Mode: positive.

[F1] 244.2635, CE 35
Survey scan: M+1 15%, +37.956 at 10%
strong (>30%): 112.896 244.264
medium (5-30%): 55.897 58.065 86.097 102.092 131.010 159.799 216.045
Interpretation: Tentative composition C15H34NO+. RT 87 s.

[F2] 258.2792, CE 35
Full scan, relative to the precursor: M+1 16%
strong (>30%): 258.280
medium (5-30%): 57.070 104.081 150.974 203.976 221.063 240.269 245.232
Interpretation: The ion is C16H36NO+. RT 121 s.

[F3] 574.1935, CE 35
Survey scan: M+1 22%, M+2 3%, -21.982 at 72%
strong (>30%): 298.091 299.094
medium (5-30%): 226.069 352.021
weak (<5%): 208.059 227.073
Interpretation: Unknown. RT 180 s.

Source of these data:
Organism: Vibrio cholerae
MS platform: Thermo Fusion Orbitrap
Run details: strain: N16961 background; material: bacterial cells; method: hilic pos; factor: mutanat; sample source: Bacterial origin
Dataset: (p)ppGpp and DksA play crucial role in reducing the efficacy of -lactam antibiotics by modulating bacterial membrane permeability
